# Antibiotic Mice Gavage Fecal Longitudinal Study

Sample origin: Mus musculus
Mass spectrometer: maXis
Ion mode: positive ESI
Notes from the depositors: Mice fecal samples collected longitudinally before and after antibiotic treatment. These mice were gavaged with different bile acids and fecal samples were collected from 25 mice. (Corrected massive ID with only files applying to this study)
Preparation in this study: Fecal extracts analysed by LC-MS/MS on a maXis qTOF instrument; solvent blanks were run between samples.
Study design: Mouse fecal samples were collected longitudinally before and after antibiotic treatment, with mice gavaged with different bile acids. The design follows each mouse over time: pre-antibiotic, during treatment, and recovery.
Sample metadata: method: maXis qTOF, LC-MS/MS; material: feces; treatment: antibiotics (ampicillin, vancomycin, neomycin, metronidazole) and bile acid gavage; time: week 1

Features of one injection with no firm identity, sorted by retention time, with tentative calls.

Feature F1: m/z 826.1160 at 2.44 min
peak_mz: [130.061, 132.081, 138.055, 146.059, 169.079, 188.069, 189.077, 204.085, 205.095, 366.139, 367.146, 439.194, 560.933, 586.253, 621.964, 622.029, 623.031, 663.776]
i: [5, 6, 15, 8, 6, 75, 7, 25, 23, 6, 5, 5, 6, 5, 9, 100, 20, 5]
Low-mass fragments fit 138.055 C7H8NO2+, 132.081 C9H10N+.

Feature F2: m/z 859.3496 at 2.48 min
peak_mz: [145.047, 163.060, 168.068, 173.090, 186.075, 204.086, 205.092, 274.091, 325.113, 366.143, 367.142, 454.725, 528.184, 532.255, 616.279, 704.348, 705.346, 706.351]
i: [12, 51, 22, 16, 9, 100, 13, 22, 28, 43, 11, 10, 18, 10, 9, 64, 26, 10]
Low-mass fragments fit 163.060 C6H11O5+. Possible markers: 163.060 (hexose oxonium).

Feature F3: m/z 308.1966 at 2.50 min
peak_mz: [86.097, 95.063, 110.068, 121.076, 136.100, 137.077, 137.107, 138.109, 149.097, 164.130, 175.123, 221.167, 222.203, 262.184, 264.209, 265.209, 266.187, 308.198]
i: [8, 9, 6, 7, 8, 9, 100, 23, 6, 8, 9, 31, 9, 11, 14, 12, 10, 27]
C16H26N3O3+; most likely C16H25N3O3 as [M+H]+. No structure assigned.
Peak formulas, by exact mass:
- 86.097 C5H12N+
- 121.076 C7H9N2+
- 137.107 C8H13N2+
- 149.097 C10H13O+
- 175.123 C11H15N2+
- 308.198 C16H26N3O3+ precursor

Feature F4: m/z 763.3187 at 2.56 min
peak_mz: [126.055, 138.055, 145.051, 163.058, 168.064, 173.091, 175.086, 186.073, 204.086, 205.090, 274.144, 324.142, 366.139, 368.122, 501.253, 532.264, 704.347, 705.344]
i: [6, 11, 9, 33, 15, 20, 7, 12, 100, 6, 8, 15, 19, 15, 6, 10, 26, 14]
Low-mass fragments fit 145.051 C7H5N4+, 138.055 C7H8NO2+, 126.055 C6H8NO2+.

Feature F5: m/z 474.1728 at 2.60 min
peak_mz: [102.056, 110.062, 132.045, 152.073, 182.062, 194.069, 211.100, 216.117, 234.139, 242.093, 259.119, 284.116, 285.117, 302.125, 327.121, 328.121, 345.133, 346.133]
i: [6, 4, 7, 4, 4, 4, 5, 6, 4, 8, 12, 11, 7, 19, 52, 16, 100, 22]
Likely Folinic acid, Nc1nc(=O)c2c([nH]1)NCC(CNc1ccc(C(=O)NC(CCC(=O)O)C(=O)O)cc1)N2C=O (C20H23N7O7, [M+H]+). Likely class: Carboxylic acids and derivatives.
Ranked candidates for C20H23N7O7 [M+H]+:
- 0.72 Folinic acid, Nc1nc(=O)c2c([nH]1)NCC(CNc1ccc(C(=O)NC(CCC(=O)O)C(=O)O)cc1)N2C=O
- 0.05 CN1C(=O)c2nc(N)nc(=O)n2CC1CNc1ccc(C(=O)NC(CCC(=O)O)C(=O)O)cc1
- 0.03 10-Formyltetrahydrofolate, Nc1nc2c(c(=O)[nH]1)NC(CN(C=O)c1ccc(C(=O)NC(CCC(=O)O)C(=O)O)cc1)CN2
- 0.20 not listed
Peak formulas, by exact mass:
- 132.045 C8H6NO+
- 259.119 C13H15N4O2+
- 302.125 C14H16N5O3+
- 327.121 C17H17N3O4+•

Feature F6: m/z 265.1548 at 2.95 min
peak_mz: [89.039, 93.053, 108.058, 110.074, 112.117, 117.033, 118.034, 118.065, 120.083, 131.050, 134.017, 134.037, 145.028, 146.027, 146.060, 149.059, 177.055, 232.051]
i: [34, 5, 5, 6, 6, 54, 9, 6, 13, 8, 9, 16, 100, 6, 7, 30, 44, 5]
C14H21N2O3+; most likely C14H20N2O3 as [M+H]+. No structure assigned. This scan alone may not settle the call.
Peak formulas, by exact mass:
- 89.039 C7H5+
- 117.033 C8H5O+
- 118.065 C8H8N+
- 145.028 C9H5O2+
- 146.060 C9H8NO+
- 149.059 C9H9O2+

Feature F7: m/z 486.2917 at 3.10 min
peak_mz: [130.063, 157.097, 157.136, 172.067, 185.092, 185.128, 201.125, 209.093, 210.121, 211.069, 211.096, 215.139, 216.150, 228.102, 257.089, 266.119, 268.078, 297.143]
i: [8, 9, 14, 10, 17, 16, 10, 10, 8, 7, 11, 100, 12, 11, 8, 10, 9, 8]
Best ion formula, uncertain: C22H40N5O7+.
Peak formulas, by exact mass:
- 157.097 C7H13N2O2+
- 185.092 C8H13N2O3+
- 185.128 C9H17N2O2+
- 209.093 C10H13N2O3+
- 211.096 C11H15O4+
- 215.139 C10H19N2O3+
- 216.150 C13H18N3+
- 228.102 C14H14NO2+
- 297.143 C14H21N2O5+

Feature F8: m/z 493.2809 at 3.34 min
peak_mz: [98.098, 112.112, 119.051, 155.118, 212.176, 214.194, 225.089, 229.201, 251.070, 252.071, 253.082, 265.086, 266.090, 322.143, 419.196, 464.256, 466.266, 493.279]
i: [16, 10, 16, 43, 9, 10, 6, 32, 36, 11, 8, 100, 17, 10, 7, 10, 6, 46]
[M+H]+ of C28H36N4O4; a weak lead is O=C1CC2NCCCNCCCCN(CCCN1)C(=O)C1c3c(cccc32)OC1c1ccc(O)cc1 or something close to it.
Ranked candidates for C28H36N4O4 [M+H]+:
- 0.27 O=C1C2c3cc(ccc3OC2c2ccc(O)cc2)C2CC(O)=NCCCN1CCCCNCCCN2
- 0.15 O=C1CC2NCCCNCCCCN(CCCN1)C(=O)C=Cc1ccc(O)c(c1)Oc1ccc2cc1
- 0.14 O=C1CC2NCCCNCCCCN(CCCN1)C(=O)C1c3c(cccc32)OC1c1ccc(O)cc1
- 0.44 not listed
Peak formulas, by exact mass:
- 112.112 C7H14N+
- 155.118 C8H15N2O+
- 251.070 C16H11O3+
- 265.086 C17H13O3+
- 322.143 C20H20NO3+
- 419.196 C25H27N2O4+
- 493.279 C28H37N4O4+ precursor

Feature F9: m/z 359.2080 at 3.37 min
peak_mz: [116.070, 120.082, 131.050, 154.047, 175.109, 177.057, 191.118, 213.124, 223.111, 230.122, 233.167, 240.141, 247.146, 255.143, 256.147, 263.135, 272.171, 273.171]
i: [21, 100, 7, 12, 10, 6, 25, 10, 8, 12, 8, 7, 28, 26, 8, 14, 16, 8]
Low-mass fragments fit 116.070 C5H10NO2+.

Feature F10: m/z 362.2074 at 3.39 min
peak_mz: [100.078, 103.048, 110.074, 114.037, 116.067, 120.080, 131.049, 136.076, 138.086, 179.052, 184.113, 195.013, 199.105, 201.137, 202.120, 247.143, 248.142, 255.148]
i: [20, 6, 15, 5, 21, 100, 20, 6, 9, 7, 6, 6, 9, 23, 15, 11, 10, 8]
Best ion formula, uncertain: C19H28N3O4+.
Ranked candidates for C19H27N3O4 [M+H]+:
- 0.34 Phe-Val-Pro, CC(C)C(NC(=O)C(N)Cc1ccccc1)C(=O)N1CCCC1C(=O)O
- 0.09 Val-Phe-Pro, CC(C)C(N)C(=O)NC(Cc1ccccc1)C(=O)N1CCCC1C(=O)O
- 0.57 not listed
Peak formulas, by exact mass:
- 120.080 C8H10N+
- 131.049 C9H7O+
- 136.076 C8H10NO+
- 138.086 C3H12N3O3+
- 247.143 C14H19N2O2+
- 248.142 C18H18N+
- 255.148 C16H19N2O+

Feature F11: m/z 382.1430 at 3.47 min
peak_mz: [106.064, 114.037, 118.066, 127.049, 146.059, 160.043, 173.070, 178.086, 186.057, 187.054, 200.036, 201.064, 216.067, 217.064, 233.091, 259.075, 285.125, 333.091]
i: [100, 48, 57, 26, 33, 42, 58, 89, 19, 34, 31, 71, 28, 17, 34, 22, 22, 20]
Unassigned.

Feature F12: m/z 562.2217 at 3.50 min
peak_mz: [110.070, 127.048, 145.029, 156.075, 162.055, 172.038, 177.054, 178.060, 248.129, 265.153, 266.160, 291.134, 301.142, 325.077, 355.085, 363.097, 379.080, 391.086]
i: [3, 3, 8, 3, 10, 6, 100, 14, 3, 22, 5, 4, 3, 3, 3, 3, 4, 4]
C27H36N3O8S+; most likely C27H35N3O8S as [M+H]+. No structure assigned.
Ranked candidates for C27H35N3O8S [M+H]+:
- 0.17 COc1cc(C=CC(=O)NCCCCNC(=O)CC(SCC(N)C(=O)O)c2ccc(O)c(OC)c2)ccc1O (in silico)
- 0.83 not listed
Peak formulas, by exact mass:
- 162.055 C9H8NO2+
- 177.054 C10H9O3+
- 291.134 C15H19N2O4+

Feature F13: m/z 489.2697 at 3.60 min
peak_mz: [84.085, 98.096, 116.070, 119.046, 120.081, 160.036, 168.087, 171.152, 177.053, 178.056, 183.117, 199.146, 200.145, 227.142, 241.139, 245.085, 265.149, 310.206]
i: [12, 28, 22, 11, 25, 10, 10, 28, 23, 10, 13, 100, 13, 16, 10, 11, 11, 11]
Composition C25H37N4O6+; not identified further. This scan alone may not settle the call.

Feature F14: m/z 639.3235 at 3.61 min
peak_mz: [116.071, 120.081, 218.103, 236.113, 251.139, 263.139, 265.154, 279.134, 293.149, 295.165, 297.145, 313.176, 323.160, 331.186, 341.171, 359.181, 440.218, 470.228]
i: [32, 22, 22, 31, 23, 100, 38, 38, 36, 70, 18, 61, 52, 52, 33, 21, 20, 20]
Best ion formula, uncertain: C30H47N4O11+.
Ranked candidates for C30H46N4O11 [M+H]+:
- 0.14 CC(C)CC(NC(=O)C(NCC(=O)C(O)C(O)C(O)CO)C(C)O)C(=O)NC(Cc1ccccc1)C(=O)N1CCCC1C(=O)O (in silico)
- 0.86 not listed
Peak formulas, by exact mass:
- 116.071 C5H10NO2+
- 120.081 C8H10N+
- 218.103 C9H16NO5+
- 236.113 C9H18NO6+
- 251.139 C13H19N2O3+
- 263.139 C14H19N2O3+
- 265.154 C14H21N2O3+
- 279.134 C14H19N2O4+
- 293.149 C15H21N2O4+
- 295.165 C15H23N2O4+
- 297.145 C14H21N2O5+
- 313.176 C15H25N2O5+
- 323.160 C16H23N2O5+
- 331.186 C15H27N2O6+
- 341.171 C16H25N2O6+
- 359.181 C16H27N2O7+
- 440.218 C26H32O6+•
- 470.228 C27H34O7+•

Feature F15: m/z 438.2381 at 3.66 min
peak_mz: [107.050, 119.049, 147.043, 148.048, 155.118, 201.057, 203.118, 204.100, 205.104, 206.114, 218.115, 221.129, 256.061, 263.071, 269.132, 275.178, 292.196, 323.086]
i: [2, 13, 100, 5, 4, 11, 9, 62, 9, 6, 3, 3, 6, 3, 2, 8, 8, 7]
Likely Dicoumaroyl Spermidine, O=C(C=Cc1ccc(O)cc1)NCCCCNCCCNC(=O)C=Cc1ccc(O)cc1 (C25H31N3O4, [M+H]+). This scan alone may not settle the call.
Ranked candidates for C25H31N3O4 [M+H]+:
- 0.73 Dicoumaroyl Spermidine, O=C(C=Cc1ccc(O)cc1)NCCCCNCCCNC(=O)C=Cc1ccc(O)cc1
- 0.27 not listed
Peak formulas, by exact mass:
- 119.049 C8H7O+
- 147.043 C9H7O2+ coumaroyl acylium
- 203.118 C12H15N2O+
- 206.114 C7H16N3O4+

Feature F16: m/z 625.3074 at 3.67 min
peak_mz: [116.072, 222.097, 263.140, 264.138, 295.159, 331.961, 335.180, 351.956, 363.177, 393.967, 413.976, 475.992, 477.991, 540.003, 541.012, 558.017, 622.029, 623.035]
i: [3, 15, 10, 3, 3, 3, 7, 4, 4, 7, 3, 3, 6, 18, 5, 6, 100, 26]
C29H45N4O11+; most likely C29H44N4O11 as [M+H]+. No structure assigned. Much of the strong signal is not assigned to this ion.

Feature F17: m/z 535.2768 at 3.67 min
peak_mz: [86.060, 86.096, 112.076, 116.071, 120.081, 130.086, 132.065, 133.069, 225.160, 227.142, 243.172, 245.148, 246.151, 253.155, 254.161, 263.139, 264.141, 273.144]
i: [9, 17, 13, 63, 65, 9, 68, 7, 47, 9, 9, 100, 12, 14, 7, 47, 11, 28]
Composition C26H39N4O8+; not identified further. Likely class: Polypeptides.
Peak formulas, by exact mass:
- 86.060 C4H8NO+
- 86.096 C5H12N+
- 112.076 C6H10NO+
- 116.071 C5H10NO2+
- 120.081 C8H10N+
- 130.086 C6H12NO2+
- 132.065 C5H10NO3+
- 225.160 C12H21N2O2+
- 227.142 C16H19O+
- 253.155 C13H21N2O3+
- 263.139 C14H19N2O3+
- 273.144 C12H21N2O5+

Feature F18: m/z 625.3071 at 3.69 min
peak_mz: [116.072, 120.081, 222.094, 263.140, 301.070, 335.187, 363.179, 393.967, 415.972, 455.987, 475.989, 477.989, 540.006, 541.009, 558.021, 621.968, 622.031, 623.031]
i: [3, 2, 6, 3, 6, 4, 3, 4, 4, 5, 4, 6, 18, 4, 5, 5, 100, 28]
C29H45N4O11+; most likely C29H44N4O11 as [M+H]+. No structure assigned. Much of the strong signal is not assigned to this ion.

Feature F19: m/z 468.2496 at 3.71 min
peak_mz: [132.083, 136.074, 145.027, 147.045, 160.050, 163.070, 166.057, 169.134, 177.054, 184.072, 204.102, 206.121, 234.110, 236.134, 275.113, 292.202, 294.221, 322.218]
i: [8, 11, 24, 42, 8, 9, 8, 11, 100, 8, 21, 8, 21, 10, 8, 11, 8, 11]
[M+H]+ of C26H33N3O5; a weak lead is COc1cc(C=CC(=O)NCCCNCCCCNC(=O)C=Cc2ccc(O)cc2)ccc1O or something close to it.
Ranked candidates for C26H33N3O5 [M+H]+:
- 0.11 COc1cc(C=CC(=O)NCCCNCCCCNC(=O)C=Cc2ccc(O)cc2)ccc1O
- 0.03 COc1cc(C=CC(=O)NCCCCNCCCNC(=O)C=Cc2ccc(O)cc2)ccc1O
- 0.86 not listed
Peak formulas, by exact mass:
- 147.045 C9H7O2+
- 160.050 C8H6N3O+
- 169.134 C9H17N2O+
- 177.054 C10H9O3+
- 184.072 C7H10N3O3+
- 204.102 C12H14NO2+
- 292.202 C16H26N3O2+
- 294.221 C21H28N+

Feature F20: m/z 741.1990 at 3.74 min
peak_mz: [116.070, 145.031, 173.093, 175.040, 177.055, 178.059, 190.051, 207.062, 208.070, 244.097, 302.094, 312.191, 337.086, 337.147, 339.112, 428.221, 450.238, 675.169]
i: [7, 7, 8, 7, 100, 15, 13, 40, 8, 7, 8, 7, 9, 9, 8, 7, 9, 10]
Best ion formula, uncertain: C34H38NaO17+.
Peak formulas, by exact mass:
- 173.093 C10H14NaO+
- 177.055 C10H9O3+
- 207.062 C9H12NaO4+
- 337.086 C23H13O3+
- 337.147 C12H26NaO9+

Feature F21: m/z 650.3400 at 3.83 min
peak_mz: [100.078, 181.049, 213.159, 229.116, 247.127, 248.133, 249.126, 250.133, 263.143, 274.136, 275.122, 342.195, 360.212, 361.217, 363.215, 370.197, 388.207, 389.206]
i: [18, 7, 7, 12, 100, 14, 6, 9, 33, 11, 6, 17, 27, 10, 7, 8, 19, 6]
C31H48N5O10+; most likely C31H47N5O10 as [M+H]+. No structure assigned.
Peak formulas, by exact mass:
- 181.049 C9H9O4+
- 213.159 C11H21N2O2+
- 229.116 C8H15N5O3+•
- 250.133 C16H16N3+
- 263.143 C19H19O+
- 342.195 C23H24N3+
- 360.212 C16H30N3O6+
- 370.197 C17H28N3O6+
- 388.207 C17H30N3O7+
- 389.206 C21H29N2O5+

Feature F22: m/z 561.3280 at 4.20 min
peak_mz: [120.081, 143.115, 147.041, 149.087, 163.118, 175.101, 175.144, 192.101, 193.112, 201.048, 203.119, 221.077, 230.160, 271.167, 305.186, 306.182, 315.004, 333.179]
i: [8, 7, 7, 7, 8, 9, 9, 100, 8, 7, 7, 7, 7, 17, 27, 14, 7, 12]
C29H45N4O7+; most likely C29H44N4O7 as [M+H]+. No structure assigned. This scan alone may not settle the call.
Peak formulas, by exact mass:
- 120.081 C8H10N+
- 163.118 C5H15N4O2+
- 175.144 C8H19N2O2+
- 192.101 C11H14NO2+
- 221.077 C7H13N2O6+
- 271.167 C16H21N3O+•
- 305.186 C17H25N2O3+
- 306.182 C18H26O4+•
- 333.179 C18H25N2O4+

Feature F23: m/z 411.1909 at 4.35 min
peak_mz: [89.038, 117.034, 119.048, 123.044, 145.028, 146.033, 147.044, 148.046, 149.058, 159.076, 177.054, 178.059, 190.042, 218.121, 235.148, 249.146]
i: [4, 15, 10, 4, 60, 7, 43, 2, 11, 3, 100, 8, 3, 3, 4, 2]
Likely COc1cc(C=CC(=O)NCCCCNC(=O)C=Cc2ccc(O)cc2)ccc1O (C23H26N2O5, [M+H]+).
Ranked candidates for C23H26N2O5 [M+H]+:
- 0.71 COc1cc(C=CC(=O)NCCCCNC(=O)C=Cc2ccc(O)cc2)ccc1O
- 0.04 Coumaroyl feruloylputrescine, COc1cc(C=CC(=O)N(CCCCN)C(=O)C=Cc2ccc(O)cc2)ccc1O
- 0.25 not listed
Peak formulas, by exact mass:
- 117.034 C8H5O+
- 145.028 C9H5O2+
- 147.044 C9H7O2+ coumaroyl acylium
- 177.054 C10H9O3+ feruloyl acylium

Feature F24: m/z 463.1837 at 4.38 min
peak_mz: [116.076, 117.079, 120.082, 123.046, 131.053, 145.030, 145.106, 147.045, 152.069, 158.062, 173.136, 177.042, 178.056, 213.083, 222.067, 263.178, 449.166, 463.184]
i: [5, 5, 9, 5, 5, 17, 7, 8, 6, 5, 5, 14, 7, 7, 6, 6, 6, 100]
Composition C24H28N2NaO6+; not identified further. Another ion of the same compound would help confirm this.

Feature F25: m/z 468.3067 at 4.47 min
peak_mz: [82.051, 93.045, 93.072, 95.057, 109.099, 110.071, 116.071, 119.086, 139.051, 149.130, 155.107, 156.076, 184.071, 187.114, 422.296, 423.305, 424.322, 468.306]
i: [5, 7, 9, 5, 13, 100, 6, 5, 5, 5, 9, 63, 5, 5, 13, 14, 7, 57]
C24H42N3O6+; most likely C24H41N3O6 as [M+H]+. No structure assigned.
Ranked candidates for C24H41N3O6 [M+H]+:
- 0.12 CCCCCCCCC1OOC(CCCCCCCC(=O)NC(Cc2cnc[nH]2)C(=O)O)O1 (in silico)
- 0.88 not listed
Peak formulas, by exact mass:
- 93.045 C5H5N2+
- 110.071 C5H8N3+
- 116.071 C5H10NO2+
- 119.086 C9H11+
- 139.051 C6H7N2O2+
- 155.107 C9H15O2+
- 156.076 C6H10N3O2+
- 184.071 C7H10N3O3+
- 468.306 C24H42N3O6+ precursor
